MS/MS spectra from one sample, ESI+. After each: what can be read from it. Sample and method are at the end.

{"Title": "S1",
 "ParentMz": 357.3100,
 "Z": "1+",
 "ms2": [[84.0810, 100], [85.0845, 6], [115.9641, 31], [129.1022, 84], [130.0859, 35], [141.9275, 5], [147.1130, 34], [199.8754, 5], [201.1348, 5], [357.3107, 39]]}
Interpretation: Ion C20H41N2O3+, likely [M+H]+ of C20H40N2O3; structure open. Class: Carboxylic acids and derivatives. (p = 0.95). It comes off at 323 s.
Peak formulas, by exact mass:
  357.3107: C20H41N2O3+ precursor
  147.1130: C6H15N2O2+
  130.0859: C6H12NO2+
  129.1022: C6H13N2O+
  84.0810: C5H10N+
Candidates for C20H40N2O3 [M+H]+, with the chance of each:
  N6-myristoyl lysine, CCCCCCCCCCCCCC(=O)NCCCCC(N)C(=O)O: 0.13
  Lys-C14:0, CCCCCCCCCCCCCC(=O)NC(CCCCN)C(=O)O: 0.13
  not listed: 0.74

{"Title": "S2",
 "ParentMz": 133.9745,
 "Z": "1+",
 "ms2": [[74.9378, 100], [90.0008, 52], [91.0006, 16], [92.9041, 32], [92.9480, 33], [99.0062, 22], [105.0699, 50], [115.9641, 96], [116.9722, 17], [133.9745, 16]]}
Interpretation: Mass differences fit H2O to 115.9641. No confident formula. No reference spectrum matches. It comes off at 367 s.

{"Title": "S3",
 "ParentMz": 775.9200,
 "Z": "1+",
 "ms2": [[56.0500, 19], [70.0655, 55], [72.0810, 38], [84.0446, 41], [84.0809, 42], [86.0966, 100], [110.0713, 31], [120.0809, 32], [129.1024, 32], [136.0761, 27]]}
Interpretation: By mass alone: 136.0761 C8H10NO+, 129.1024 C6H13N2O+, 120.0809 C8H10N+, 110.0713 C5H8N3+, 86.0966 C5H12N+, 84.0809 C5H10N+, 84.0446 C4H6NO+, 72.0810 C4H10N+, 70.0655 C4H8N+, 56.0500 C3H6N+. Often a marker: 136.0761 (tyrosine immonium), 120.0809 (phenylalanine immonium), 110.0713 (histidine immonium); isomers are possible. No confident formula. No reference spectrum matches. It comes off at 272 s.

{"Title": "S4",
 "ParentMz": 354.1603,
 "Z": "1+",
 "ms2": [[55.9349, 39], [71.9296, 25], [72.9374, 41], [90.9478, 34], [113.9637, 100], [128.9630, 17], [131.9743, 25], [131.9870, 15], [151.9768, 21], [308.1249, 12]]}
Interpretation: Likely iron adduct ion: FeC16H30N2O3+. (p = 0.75). It comes off at 403 s.

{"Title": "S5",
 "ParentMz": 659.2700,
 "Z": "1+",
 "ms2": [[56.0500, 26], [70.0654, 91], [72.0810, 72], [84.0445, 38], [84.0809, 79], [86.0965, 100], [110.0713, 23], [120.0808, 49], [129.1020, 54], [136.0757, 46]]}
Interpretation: Ion formula probably C27H43N6O11S+. The call may need more than this one scan. (p = 0.55). It comes off at 260 s.
Peak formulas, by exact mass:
  136.0757: C8H10NO+
  129.1020: C6H13N2O+
  120.0808: C8H10N+
  110.0713: C5H8N3+
  86.0965: C5H12N+
  84.0809: C5H10N+
  84.0445: C4H6NO+
  72.0810: C4H10N+
  70.0654: C4H8N+
  56.0500: C3H6N+

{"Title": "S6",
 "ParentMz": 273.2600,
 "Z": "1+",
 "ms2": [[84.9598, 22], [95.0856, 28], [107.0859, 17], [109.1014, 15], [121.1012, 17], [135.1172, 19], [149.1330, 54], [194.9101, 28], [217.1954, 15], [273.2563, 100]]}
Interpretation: By mass alone: 149.1330 C11H17+, 135.1172 C10H15+, 107.0859 C8H11+. No confident formula. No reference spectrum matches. It comes off at 381 s.

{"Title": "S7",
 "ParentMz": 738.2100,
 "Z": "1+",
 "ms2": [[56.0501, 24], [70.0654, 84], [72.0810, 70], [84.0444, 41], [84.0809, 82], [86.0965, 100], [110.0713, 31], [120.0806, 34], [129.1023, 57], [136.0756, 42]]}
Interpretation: By mass alone: 136.0756 C8H10NO+, 129.1023 C6H13N2O+, 120.0806 C8H10N+, 110.0713 C5H8N3+, 86.0965 C5H12N+, 84.0809 C5H10N+, 84.0444 C4H6NO+, 72.0810 C4H10N+, 70.0654 C4H8N+, 56.0501 C3H6N+. Often a marker: 136.0756 (tyrosine immonium), 120.0806 (phenylalanine immonium), 110.0713 (histidine immonium); isomers are possible. No confident formula. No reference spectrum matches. It comes off at 260 s.

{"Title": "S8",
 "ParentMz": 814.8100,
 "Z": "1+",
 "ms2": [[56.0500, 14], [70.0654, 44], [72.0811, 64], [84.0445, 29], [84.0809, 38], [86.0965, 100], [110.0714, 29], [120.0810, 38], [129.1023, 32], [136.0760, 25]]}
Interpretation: By mass alone: 136.0760 C8H10NO+, 129.1023 C6H13N2O+, 120.0810 C8H10N+, 110.0714 C5H8N3+, 86.0965 C5H12N+, 84.0809 C5H10N+, 84.0445 C4H6NO+, 72.0811 C4H10N+, 70.0654 C4H8N+, 56.0500 C3H6N+. Often a marker: 136.0760 (tyrosine immonium), 120.0810 (phenylalanine immonium), 110.0714 (histidine immonium); isomers are possible. No confident formula. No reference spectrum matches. It comes off at 279 s.

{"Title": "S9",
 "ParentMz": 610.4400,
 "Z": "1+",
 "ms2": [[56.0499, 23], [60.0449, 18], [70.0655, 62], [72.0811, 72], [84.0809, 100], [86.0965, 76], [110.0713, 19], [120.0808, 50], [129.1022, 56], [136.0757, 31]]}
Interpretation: By mass alone: 136.0757 C8H10NO+, 129.1022 C6H13N2O+, 120.0808 C8H10N+, 110.0713 C5H8N3+, 86.0965 C5H12N+, 84.0809 C5H10N+, 72.0811 C4H10N+, 70.0655 C4H8N+, 60.0449 C2H6NO+, 56.0499 C3H6N+. Often a marker: 136.0757 (tyrosine immonium), 120.0808 (phenylalanine immonium), 110.0713 (histidine immonium); isomers are possible. No confident formula. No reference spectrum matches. It comes off at 256 s.

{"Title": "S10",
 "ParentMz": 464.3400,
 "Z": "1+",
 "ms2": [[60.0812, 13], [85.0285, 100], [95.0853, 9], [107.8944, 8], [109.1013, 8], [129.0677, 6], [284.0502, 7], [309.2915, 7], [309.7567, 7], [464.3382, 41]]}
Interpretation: Ion formula probably C24H50NO5S+. (p = 0.72). It comes off at 353 s.
Peak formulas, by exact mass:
  464.3382: C24H50NO5S+ precursor
  109.1013: C8H13+
  95.0853: C7H11+
  85.0285: C4H5O2+
  60.0812: C3H10N+

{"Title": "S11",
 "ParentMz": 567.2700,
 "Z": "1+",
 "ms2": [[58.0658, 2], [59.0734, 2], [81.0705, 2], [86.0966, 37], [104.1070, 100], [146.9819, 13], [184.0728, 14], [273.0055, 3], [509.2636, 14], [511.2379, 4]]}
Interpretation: By mass alone: 104.1070 C5H14NO+, 86.0966 C5H12N+. Often a marker: 104.1070 (choline); isomers are possible. Tentative formulas, best first: C31H39N2O8+, score 0.49. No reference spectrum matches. It comes off at 373 s.

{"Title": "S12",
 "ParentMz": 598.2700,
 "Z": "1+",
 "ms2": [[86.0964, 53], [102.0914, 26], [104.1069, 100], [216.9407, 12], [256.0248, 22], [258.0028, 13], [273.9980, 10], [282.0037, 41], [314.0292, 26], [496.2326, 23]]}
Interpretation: By mass alone: 104.1069 C5H14NO+, 102.0914 C5H12NO+, 86.0964 C5H12N+. Often a marker: 104.1069 (choline), 86.0964 (leucine or isoleucine immonium); isomers are possible. Tentative formulas, best first: C29H46NO8P2+, score 0.11. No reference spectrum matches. It comes off at 372 s.

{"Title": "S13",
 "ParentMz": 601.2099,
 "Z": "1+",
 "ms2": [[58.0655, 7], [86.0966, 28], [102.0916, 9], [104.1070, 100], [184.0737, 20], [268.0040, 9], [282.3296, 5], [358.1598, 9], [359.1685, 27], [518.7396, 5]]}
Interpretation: By mass alone: 104.1070 C5H14NO+, 102.0916 C5H12NO+, 86.0966 C5H12N+, 58.0655 C3H8N+. Often a marker: 104.1070 (choline); isomers are possible. No confident formula. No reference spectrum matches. It comes off at 360 s.

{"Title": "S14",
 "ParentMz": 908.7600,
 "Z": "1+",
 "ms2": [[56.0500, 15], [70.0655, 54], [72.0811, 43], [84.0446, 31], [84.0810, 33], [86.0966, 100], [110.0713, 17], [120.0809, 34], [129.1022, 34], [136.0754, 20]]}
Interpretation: By mass alone: 136.0754 C8H10NO+, 129.1022 C6H13N2O+, 120.0809 C8H10N+, 110.0713 C5H8N3+, 86.0966 C5H12N+, 84.0810 C5H10N+, 84.0446 C4H6NO+, 72.0811 C4H10N+, 70.0655 C4H8N+, 56.0500 C3H6N+. Often a marker: 136.0754 (tyrosine immonium), 120.0809 (phenylalanine immonium), 110.0713 (histidine immonium); isomers are possible. No confident formula. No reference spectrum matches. It comes off at 298 s.

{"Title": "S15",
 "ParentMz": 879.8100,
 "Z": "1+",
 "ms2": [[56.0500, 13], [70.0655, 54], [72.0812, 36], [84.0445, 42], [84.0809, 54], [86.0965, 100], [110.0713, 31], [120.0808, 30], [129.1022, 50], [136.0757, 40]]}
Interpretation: By mass alone: 136.0757 C8H10NO+, 129.1022 C6H13N2O+, 120.0808 C8H10N+, 110.0713 C5H8N3+, 86.0965 C5H12N+, 84.0809 C5H10N+, 84.0445 C4H6NO+, 72.0812 C4H10N+, 70.0655 C4H8N+, 56.0500 C3H6N+. Often a marker: 136.0757 (tyrosine immonium), 120.0808 (phenylalanine immonium), 110.0713 (histidine immonium); isomers are possible. No confident formula. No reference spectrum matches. It comes off at 268 s.

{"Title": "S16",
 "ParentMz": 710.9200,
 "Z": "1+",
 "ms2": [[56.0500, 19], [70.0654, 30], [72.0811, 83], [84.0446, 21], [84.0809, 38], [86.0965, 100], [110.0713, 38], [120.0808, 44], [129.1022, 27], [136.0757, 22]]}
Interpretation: By mass alone: 136.0757 C8H10NO+, 129.1022 C6H13N2O+, 120.0808 C8H10N+, 110.0713 C5H8N3+, 86.0965 C5H12N+, 84.0809 C5H10N+, 84.0446 C4H6NO+, 72.0811 C4H10N+, 70.0654 C4H8N+, 56.0500 C3H6N+. Often a marker: 136.0757 (tyrosine immonium), 120.0808 (phenylalanine immonium), 110.0713 (histidine immonium); isomers are possible. No confident formula. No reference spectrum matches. It comes off at 281 s.

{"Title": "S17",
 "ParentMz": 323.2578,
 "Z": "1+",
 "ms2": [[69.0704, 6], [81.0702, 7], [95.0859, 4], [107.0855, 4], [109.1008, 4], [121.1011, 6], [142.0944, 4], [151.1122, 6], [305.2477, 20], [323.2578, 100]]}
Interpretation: [M+H]+ of C20H34O3; a weak lead is CCCc1oc(CCCCCCCCCCC(=O)O)c(C)c1C or something close to it. (p = 0.53). It comes off at 476 s.
Peak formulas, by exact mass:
  323.2578: C20H35O3+ precursor
  305.2477: C20H33O2+ (loss of H2O)
  151.1122: C10H15O+
  121.1011: C9H13+
  109.1008: C8H13+
  107.0855: C8H11+
  95.0859: C7H11+
  81.0702: C6H9+
  69.0704: C5H9+
Candidates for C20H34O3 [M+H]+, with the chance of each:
  CCCc1oc(CCCCCCCCCCC(=O)O)c(C)c1C: 0.53
  CCCCCc1oc(CCCCCCCCC(=O)O)c(C)c1C: 0.03
  not listed: 0.44

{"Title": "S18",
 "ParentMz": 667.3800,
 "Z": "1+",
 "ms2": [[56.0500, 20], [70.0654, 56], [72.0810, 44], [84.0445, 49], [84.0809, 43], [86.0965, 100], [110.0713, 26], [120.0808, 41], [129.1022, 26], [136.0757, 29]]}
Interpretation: By mass alone: 136.0757 C8H10NO+, 129.1022 C6H13N2O+, 120.0808 C8H10N+, 110.0713 C5H8N3+, 86.0965 C5H12N+, 84.0809 C5H10N+, 84.0445 C4H6NO+, 72.0810 C4H10N+, 70.0654 C4H8N+, 56.0500 C3H6N+. Often a marker: 136.0757 (tyrosine immonium), 120.0808 (phenylalanine immonium), 110.0713 (histidine immonium); isomers are possible. Tentative formulas, best first: C34H55N2O11+, score 0.27. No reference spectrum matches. It comes off at 270 s.

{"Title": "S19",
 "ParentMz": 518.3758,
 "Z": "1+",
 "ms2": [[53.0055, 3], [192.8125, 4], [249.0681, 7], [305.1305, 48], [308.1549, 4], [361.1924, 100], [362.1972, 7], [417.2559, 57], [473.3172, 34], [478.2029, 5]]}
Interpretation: Mass differences fit C2H7N to 473.3172. Tentative formulas, best first: C31H53NO3P+, score 0.20. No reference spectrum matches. It comes off at 540 s.

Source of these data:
Organism: Mus musculus
Instrument: Q Exactive
Study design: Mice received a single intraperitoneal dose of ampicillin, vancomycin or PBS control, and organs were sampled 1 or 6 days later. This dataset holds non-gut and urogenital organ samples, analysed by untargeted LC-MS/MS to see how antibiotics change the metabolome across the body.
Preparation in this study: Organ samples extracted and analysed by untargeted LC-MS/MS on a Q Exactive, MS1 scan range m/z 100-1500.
This injection: sex: female; material: spleen
Dataset: ABX 3D Mouse Plates 22-28
